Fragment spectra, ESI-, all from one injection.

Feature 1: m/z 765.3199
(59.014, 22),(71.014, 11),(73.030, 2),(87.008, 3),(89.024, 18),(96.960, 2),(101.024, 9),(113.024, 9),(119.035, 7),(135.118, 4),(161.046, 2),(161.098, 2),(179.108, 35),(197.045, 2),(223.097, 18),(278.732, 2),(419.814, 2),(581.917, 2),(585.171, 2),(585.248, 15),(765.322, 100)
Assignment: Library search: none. Formula: undetermined. Small ions: 113.024 C5H5O3-, 101.024 C4H5O3-, 89.024 C3H5O3-, 71.014 C3H3O2-, 59.014 C2H3O2-. Often a marker: 113.024 (hexuronic acid or hexose fragment), 89.024 (lactate); isomers are possible. Energy setting: 27.5.

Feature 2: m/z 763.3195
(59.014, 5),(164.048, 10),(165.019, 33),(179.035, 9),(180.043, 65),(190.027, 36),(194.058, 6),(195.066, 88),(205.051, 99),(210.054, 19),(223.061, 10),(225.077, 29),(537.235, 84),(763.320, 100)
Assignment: Best ion formula, uncertain: C38H51O16-. Energy setting: 27.5.

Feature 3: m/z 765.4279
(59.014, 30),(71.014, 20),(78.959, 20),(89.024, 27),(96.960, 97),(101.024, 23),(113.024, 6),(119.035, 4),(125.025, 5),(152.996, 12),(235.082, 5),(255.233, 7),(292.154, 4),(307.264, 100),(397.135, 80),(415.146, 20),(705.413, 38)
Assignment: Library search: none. Formula: undetermined. Small ions: 113.024 C5H5O3-, 101.024 C4H5O3-, 89.024 C3H5O3-, 71.014 C3H3O2-, 59.014 C2H3O2-. Often a marker: 89.024 (lactate); isomers are possible. Energy setting: 27.5.

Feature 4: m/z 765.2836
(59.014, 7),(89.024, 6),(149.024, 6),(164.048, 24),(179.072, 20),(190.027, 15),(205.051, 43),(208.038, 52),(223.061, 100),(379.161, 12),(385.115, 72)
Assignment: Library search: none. Formula: undetermined. Small ions: 89.024 C3H5O3-, 59.014 C2H3O2-. Energy setting: 27.5.

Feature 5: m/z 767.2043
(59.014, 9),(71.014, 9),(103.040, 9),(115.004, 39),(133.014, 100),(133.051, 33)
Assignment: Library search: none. Formula: undetermined. Small ions: 115.004 C4H3O4-, 103.040 C4H7O3-, 71.014 C3H3O2-, 59.014 C2H3O2-. Energy setting: 27.5.

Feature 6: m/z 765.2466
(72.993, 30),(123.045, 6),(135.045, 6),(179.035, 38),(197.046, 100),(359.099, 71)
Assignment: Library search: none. Formula: undetermined. Small ions: 123.045 C7H7O2-, 72.993 C2HO3-. Energy setting: 27.5.

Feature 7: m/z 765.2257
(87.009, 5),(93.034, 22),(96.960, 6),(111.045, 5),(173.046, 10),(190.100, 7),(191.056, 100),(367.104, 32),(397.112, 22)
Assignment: Best ion formula, uncertain: C35H41O19-. Energy setting: 27.5.

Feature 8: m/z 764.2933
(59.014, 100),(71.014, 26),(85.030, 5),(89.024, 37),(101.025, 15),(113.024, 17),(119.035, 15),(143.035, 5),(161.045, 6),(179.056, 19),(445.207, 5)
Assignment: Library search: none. Formula: undetermined. Small ions: 113.024 C5H5O3-, 101.025 C4H5O3-, 89.024 C3H5O3-, 71.014 C3H3O2-, 59.014 C2H3O2-. Often a marker: 113.024 (hexuronic acid or hexose fragment), 89.024 (lactate); isomers are possible. Energy setting: 27.5.

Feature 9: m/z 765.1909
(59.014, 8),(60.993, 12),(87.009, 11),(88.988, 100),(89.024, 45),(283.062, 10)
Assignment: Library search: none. Formula: undetermined. Small ions: 89.024 C3H5O3-, 87.009 C3H3O3-, 59.014 C2H3O2-. Often a marker: 89.024 (lactate); isomers are possible. Energy setting: 27.5.

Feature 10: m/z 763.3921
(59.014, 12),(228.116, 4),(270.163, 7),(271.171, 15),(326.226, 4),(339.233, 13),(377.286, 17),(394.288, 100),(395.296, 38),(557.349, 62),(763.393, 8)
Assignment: Best ion formula, uncertain: C40H59O14-. Energy setting: 27.5.

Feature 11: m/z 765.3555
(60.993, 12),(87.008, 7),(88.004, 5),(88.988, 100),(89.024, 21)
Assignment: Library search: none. Formula: undetermined. Small ions: 89.024 C3H5O3-, 87.008 C3H3O3-. Often a marker: 89.024 (lactate); isomers are possible. Energy setting: 27.5.

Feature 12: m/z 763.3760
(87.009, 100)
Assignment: Best ion formula, uncertain: C36H59O17-. Energy setting: 27.5.

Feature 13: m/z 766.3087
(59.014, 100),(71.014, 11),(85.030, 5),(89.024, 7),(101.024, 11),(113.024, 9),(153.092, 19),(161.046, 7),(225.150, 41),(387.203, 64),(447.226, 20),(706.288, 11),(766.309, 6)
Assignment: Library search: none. Formula: undetermined. Losses from the precursor: C2H4O2 to 706.288. Small ions: 161.046 C6H9O5-, 113.024 C5H5O3-, 101.024 C4H5O3-, 71.014 C3H3O2-, 59.014 C2H3O2-. Energy setting: 27.5.

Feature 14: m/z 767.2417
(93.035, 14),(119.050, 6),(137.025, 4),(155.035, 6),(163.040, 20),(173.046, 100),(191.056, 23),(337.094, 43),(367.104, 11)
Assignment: Best ion formula, uncertain: C35H43O19-. Energy setting: 27.5.

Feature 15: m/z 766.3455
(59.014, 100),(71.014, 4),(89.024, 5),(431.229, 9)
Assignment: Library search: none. Formula: undetermined. Small ions: 89.024 C3H5O3-, 59.014 C2H3O2-. Energy setting: 27.5.

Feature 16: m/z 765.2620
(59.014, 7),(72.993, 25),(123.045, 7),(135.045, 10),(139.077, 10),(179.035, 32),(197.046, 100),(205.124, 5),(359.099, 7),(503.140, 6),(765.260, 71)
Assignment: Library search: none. Formula: undetermined. Small ions: 139.077 C8H11O2-, 123.045 C7H7O2-, 72.993 C2HO3-, 59.014 C2H3O2-. Energy setting: 27.5.

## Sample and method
Organism listed for the study: Coptis chinensis
MS platform: Q Exactive
Study: Reference metabolome of Coptis chinensis, several tissues, redundant spectra removed
